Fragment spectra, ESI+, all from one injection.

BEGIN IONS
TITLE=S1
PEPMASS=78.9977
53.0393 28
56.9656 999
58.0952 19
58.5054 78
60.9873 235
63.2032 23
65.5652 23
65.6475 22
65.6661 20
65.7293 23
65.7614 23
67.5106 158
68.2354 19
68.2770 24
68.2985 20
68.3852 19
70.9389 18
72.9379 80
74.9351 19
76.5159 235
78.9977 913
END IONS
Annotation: Likely inorganic or metal-containing ion. Retention time: 19.6 min. CE 55.

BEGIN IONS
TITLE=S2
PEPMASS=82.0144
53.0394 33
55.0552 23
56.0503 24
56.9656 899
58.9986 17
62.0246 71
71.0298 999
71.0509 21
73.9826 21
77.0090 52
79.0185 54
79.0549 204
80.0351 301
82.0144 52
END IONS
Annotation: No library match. Formula: undetermined. The spectrum may be mixed. Retention time: 19.6 min. CE 55.

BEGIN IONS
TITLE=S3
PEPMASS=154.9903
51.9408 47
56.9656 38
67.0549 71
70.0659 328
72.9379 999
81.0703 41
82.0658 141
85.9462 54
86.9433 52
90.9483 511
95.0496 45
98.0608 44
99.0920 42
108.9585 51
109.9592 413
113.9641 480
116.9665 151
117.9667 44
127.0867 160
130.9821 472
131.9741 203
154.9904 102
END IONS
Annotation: Likely inorganic or metal-containing ion. The spectrum may be mixed. Retention time: 19.6 min. CE 55.

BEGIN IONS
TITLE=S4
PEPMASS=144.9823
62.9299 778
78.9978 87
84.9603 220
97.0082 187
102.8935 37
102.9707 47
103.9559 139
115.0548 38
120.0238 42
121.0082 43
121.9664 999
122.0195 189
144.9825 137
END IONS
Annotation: Likely inorganic or metal-containing ion. Retention time: 19.6 min. CE 55.

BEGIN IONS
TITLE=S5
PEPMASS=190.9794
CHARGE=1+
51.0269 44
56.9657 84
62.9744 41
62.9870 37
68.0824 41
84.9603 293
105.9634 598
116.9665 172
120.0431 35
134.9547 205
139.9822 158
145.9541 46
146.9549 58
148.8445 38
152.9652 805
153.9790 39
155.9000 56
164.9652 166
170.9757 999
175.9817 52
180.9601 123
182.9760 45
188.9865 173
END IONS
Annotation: Likely inorganic or metal-containing ion. Retention time: 19.6 min. CE 55.

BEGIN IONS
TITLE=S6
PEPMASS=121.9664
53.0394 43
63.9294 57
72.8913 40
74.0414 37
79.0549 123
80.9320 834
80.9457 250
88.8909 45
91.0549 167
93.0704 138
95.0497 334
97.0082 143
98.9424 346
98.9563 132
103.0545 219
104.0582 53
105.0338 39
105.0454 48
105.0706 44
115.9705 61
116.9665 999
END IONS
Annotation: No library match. Formula: undetermined. The spectrum may be mixed. Retention time: 19.6 min. CE 55.

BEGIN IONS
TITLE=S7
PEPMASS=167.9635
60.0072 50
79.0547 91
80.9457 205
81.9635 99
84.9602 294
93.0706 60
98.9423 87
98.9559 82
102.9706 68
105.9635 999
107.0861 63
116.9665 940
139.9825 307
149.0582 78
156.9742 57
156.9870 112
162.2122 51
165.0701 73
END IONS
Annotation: Likely inorganic or metal-containing ion. Retention time: 19.6 min. CE 55.

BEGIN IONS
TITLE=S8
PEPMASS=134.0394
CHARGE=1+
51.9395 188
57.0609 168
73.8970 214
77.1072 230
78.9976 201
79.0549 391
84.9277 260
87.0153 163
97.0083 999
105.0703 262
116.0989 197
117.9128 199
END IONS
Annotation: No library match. Formula: undetermined. Retention time: 19.7 min. CE 55.

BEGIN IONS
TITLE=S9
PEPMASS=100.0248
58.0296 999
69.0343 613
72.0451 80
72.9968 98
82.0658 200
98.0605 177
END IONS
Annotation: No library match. Formula: undetermined. The spectrum may be mixed. Retention time: 19.7 min. CE 55.

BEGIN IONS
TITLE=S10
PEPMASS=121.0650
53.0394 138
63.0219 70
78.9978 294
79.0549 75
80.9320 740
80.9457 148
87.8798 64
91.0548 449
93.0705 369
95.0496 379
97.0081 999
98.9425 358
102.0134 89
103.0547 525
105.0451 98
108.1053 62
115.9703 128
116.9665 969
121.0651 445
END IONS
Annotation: The ion is C8H9O+. Much of the strong signal is not assigned to this ion. Retention time: 19.7 min. CE 55.

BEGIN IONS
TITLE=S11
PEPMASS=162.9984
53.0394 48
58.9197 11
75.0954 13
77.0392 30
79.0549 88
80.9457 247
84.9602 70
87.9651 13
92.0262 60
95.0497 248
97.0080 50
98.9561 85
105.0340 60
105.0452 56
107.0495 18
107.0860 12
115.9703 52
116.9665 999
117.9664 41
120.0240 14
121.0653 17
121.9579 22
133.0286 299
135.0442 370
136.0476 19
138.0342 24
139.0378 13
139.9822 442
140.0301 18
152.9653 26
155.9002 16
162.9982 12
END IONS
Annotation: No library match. Formula: undetermined. The spectrum may be mixed. Retention time: 19.7 min. CE 55.

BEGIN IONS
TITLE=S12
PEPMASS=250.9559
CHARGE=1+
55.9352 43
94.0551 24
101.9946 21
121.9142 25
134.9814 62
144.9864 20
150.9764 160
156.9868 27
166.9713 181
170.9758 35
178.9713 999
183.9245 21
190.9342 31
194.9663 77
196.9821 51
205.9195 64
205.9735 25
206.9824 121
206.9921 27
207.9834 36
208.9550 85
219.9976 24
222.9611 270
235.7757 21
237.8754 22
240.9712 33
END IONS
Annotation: Likely inorganic or metal-containing ion. Retention time: 19.7 min. CE 55.

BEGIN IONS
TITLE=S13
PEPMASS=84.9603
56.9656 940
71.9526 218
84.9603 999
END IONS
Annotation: Likely inorganic or metal-containing ion. Retention time: 19.7 min. CE 55.

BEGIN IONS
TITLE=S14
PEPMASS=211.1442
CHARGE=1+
70.0659 999 C4H8N+ (loss of C7H11NO2)
71.0499 123 C4H7O+ (loss of C7H12N2O)
84.9603 335
86.0970 225 C5H12N+ (loss of C6H7NO2)
95.0861 136 C7H11+ (loss of C4H8N2O2)
98.0606 349 C5H8NO+ (loss of C6H11NO)
114.0915 130 C6H12NO+ (loss of C5H7NO)
138.1281 132 C9H16N+ (loss of C2H3NO2)
154.0739 149 C7H10N2O2+•
155.0858 119
165.0701 456
178.0290 168
183.0807 160
183.1494 141 C10H19N2O+ (loss of CO)
190.9344 421
206.1680 307
208.9452 137
211.1446 201 precursor
END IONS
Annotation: Tentatively Cyclo(proline-leucine), CC(C)CC1NC(=O)C2CCCN2C1=O or a related isomer (C11H18N2O2, [M+H]+). Likely class: Carboxylic acids and derivatives. Retention time: 19.7 min. CE 55.
Chance of each structure for C11H18N2O2 [M+H]+: Cyclo(proline-leucine), CC(C)CC1NC(=O)C2CCCN2C1=O (39%); not listed (61%)

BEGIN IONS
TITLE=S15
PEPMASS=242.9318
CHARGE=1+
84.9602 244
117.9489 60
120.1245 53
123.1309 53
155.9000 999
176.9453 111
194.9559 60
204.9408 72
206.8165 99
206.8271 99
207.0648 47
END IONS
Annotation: Likely inorganic or metal-containing ion. Retention time: 19.8 min. CE 55.

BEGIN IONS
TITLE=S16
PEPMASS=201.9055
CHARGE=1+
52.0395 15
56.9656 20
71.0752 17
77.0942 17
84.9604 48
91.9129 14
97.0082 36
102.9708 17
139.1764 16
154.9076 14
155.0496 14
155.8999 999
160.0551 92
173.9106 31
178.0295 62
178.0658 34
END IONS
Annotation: Likely inorganic or metal-containing ion. Retention time: 19.8 min. CE 55.

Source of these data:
Species: Bacteroides thetaiotaomicron
MS platform: Thermo Q-Exactive HF
Preparation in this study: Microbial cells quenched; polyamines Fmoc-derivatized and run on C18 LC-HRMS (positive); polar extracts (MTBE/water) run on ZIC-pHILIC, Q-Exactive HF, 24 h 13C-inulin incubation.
Sample metadata: method: Fmoc-derivatization-LC-HRMS; material: microbial cells; treatment: 13C-labelled inulin tracer; strain: ATCC 29148; time: 24 h
Title: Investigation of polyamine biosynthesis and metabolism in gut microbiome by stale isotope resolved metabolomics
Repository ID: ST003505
